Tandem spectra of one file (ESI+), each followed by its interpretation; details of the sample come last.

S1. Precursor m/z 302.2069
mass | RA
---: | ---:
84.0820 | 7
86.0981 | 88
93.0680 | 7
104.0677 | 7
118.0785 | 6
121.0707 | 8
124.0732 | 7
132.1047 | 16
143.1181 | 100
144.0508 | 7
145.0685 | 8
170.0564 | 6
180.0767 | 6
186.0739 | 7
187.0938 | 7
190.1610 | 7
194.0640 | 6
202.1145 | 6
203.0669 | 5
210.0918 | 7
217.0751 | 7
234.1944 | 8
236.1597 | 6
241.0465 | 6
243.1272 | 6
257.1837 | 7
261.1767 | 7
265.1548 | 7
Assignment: Best ion formula, uncertain: C14H28N3O4+. Much of the strong signal is not assigned to this ion. Elutes at 3.0 min.

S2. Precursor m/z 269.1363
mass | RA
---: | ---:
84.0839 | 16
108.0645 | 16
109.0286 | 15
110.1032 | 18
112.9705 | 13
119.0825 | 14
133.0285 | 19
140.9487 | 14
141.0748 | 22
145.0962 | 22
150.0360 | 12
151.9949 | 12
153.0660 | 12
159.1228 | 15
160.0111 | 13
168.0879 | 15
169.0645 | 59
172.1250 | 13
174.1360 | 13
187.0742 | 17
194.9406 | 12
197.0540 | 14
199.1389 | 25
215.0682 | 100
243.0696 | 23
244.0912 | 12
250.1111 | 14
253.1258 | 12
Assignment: By mass alone: 168.0879 C6H10N5O+. Elutes at 3.6 min.

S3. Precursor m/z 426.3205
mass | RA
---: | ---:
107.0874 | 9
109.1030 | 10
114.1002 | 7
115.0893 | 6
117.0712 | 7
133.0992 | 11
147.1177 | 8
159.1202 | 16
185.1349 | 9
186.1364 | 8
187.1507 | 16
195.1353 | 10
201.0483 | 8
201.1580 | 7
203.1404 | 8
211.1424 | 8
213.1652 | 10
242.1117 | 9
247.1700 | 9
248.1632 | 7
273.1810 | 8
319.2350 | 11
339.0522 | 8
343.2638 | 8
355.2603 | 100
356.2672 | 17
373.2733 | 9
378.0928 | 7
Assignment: Best ion formula, uncertain: C24H44NO5+. Elutes at 4.4 min.

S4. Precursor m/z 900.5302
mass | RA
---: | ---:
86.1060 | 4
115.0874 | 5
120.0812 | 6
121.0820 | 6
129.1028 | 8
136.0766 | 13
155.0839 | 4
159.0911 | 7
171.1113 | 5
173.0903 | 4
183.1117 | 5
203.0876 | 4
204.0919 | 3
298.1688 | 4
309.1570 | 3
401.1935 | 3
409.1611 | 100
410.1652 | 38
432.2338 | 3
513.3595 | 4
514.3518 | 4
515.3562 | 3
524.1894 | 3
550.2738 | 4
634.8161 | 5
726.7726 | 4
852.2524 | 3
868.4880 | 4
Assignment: By mass alone: 129.1028 C6H13N2O+, 120.0812 C8H10N+. Elutes at 5.5 min.

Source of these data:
Sample origin: Mus musculus
Mass spectrometer: impact
Extract: methanol-water (1:1)
Method: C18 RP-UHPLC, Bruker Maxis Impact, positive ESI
Health: healthy
Material: caecum tissue
Project: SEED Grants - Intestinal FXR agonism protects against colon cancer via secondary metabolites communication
